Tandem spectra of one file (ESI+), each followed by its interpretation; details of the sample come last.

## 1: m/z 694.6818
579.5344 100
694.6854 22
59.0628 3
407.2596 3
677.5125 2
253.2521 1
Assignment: Likely inorganic or metal-containing ion. Retention 520 s.

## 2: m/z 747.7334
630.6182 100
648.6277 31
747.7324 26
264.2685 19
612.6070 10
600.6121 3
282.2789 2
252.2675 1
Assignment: Tentatively the lipid Cer 48:3;O2 (C48H91NO3, [M+NH4]+). Retention 506 s.
Annotated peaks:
  747.7324 C48H95N2O3+ (precursor)
  630.6182 C42H80NO2+
  264.2685 C18H34N+

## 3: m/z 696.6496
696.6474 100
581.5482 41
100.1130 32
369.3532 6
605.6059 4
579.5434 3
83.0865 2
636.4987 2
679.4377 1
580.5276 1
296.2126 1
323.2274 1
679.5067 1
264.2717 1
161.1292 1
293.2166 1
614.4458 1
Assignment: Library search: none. No confident formula. Fragments with one fitting formula: 100.1130 C6H14N+, 83.0865 C6H11+. Retention 502 s.

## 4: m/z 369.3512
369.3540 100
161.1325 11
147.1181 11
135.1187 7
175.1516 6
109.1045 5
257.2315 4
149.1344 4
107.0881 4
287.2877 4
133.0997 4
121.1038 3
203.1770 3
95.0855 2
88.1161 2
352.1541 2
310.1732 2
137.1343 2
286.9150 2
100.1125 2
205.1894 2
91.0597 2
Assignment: Ion formula C27H45+; adduct and structure open. Retention 525 s.

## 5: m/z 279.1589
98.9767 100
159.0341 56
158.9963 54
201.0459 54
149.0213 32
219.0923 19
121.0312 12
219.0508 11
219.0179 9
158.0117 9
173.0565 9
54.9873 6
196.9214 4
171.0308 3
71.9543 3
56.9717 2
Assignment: Reads as calcium adduct ion (CaC10H27N2O4+). Retention 507 s.

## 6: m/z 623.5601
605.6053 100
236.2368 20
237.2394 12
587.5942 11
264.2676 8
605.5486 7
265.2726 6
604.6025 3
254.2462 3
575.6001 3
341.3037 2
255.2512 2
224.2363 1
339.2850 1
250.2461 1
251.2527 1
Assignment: Ion formula C39H75O5+; adduct and structure open. Some main peaks are unassigned, so the spectrum may be mixed. Retention 507 s.

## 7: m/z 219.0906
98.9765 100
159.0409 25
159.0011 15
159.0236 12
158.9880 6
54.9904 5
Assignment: Likely metal adduct ion. Retention 507 s.

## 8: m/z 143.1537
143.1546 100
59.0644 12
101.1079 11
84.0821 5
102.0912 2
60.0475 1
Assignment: Ion C8H19N2+, likely [M+H]+ of C8H18N2; structure open. Retention 505 s.

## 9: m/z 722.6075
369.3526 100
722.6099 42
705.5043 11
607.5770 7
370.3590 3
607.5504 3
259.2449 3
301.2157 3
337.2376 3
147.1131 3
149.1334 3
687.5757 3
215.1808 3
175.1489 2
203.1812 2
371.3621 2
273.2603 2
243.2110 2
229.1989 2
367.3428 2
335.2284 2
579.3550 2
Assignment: Likely the lipid CE 20:4;O2 (C47H76O4, [M+NH4]+). Retention 522 s.
Annotated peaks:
  722.6099 C47H80NO4+ (precursor)
  369.3526 C27H45+

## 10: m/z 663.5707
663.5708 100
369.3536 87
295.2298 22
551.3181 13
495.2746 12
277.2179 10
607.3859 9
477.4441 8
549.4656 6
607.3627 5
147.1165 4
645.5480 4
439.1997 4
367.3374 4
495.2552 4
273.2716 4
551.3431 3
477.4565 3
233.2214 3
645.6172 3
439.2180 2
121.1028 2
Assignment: Tentatively CCCc1oc(CCCCCCCCC(=O)OC2CCC3(C)C(=CCC4C3CCC3(C)C(C(C)CCCC(C)C)CCC43)C2)c(C)c1C or a related isomer (C45H74O3, [M+H]+). Likely class: Steroids and steroid derivatives. Retention 508 s.
Annotated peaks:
  663.5708 C45H75O3+ (precursor)
  369.3536 C27H45+
  367.3374 C27H43+
  277.2179 C18H29O2+
  147.1165 C11H15+
Candidates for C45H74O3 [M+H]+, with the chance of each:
  CCCc1oc(CCCCCCCCC(=O)OC2CCC3(C)C(=CCC4C3CCC3(C)C(C(C)CCCC(C)C)CCC43)C2)c(C)c1C (0.05)
  something else (0.95)

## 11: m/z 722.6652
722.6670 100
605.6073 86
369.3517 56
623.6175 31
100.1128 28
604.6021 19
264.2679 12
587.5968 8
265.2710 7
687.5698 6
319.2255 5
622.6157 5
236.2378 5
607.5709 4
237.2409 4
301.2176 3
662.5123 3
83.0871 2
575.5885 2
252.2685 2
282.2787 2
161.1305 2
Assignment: Tentative composition C45H88NO5+. Retention 506 s.
Annotated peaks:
  722.6670 C45H88NO5+ (precursor)
  623.6175 C44H79O+ (CH9NO4 lost)
  622.6157 C40H80NO3+
  605.6073 C44H77+
  604.6021 C40H78NO2+
  369.3517 C27H45+
  236.2378 C16H30N+
  100.1128 C6H14N+

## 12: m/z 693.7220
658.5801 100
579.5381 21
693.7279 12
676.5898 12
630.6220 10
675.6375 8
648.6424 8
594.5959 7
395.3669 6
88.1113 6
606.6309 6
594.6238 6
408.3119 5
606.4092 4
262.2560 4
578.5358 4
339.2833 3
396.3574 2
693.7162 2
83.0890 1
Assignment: Likely inorganic or metal-containing ion. Retention 515 s.

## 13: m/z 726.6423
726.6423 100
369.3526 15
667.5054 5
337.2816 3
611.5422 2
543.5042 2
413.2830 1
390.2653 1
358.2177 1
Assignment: Tentative composition C47H84NO4+. This scan alone may not settle the call. Retention 510 s.
Annotated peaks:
  726.6423 C47H84NO4+ (precursor)
  611.5422 C41H71O3+
  543.5042 C36H65NO2+•
  390.2653 C23H36NO4+
  369.3526 C27H45+

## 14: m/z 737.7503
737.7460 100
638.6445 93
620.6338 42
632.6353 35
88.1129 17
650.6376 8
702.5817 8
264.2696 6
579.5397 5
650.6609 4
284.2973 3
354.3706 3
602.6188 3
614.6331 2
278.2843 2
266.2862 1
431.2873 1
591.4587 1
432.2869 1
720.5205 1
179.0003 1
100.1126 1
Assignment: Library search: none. Tentative formulas, best first: C47H97N2O3+ (score 0.70, explains 60%). The first would be C47H96N2O3 as [M+H]+. Assuming C47H97N2O3+: fragments: 638.6445 C41H84NO3+, 620.6338 C41H82NO2+, 264.2696 C18H34N+, 88.1129 C5H14N+. Retention 528 s.

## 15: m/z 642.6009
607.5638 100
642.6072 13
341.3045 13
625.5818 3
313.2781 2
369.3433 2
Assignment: Ion formula C39H80NO5+; adduct and structure open. This scan alone may not settle the call. Retention 530 s.

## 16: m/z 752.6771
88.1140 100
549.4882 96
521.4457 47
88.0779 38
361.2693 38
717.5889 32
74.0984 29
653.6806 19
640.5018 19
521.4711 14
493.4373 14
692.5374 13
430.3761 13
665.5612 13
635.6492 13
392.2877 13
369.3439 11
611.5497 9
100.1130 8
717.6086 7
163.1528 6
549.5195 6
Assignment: Tentative composition C46H90NO6+. Retention 525 s.

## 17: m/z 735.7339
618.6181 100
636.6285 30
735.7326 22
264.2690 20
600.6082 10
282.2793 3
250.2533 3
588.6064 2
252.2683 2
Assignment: Tentatively the lipid Cer 47:2;O2 (C47H91NO3, [M+NH4]+). Retention 518 s.
Annotated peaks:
  735.7326 C47H95N2O3+ (precursor)
  636.6285 C41H82NO3+ (C6H13N lost)
  618.6181 C41H80NO2+
  264.2690 C18H34N+

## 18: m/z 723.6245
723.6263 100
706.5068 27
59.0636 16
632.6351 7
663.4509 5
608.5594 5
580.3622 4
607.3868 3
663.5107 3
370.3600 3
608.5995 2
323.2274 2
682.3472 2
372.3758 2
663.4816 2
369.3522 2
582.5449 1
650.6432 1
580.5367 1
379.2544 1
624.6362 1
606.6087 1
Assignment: Tentative composition C43H83N2O6+. Another ion of the same compound would help confirm this. Retention 528 s.

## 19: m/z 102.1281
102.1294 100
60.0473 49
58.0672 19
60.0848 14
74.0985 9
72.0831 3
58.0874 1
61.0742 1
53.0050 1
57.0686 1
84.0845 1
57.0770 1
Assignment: Tentative composition C6H16N+. Retention 514 s.

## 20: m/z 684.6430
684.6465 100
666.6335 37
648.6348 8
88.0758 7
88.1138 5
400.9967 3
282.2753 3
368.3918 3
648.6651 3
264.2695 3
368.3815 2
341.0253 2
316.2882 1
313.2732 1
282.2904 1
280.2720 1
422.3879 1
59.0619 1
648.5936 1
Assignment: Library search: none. Tentative formulas, best first: C42H87NO3P+ (score 0.11, explains 54%). Mass differences fit H2O to 666.6335. Fragments with one fitting formula: 88.0758 C4H10NO+. Retention 502 s.

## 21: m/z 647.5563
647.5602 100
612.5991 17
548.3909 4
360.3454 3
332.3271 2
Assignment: Tentative composition C39H76NaO5+. Retention 530 s.

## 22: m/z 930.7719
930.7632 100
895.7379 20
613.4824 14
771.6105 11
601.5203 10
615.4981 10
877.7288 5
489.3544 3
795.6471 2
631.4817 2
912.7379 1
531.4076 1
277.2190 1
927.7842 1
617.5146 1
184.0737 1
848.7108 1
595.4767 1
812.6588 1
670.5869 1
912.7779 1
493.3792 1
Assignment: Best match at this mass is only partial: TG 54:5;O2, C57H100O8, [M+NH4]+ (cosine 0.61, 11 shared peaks). No confident formula. Mass differences fit H2O + NH3 to 895.7379. Retention 511 s.

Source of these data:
Run details: run type: pooled QC; method: reversed-phase LC-MS, positive mode, QTOF
Dataset: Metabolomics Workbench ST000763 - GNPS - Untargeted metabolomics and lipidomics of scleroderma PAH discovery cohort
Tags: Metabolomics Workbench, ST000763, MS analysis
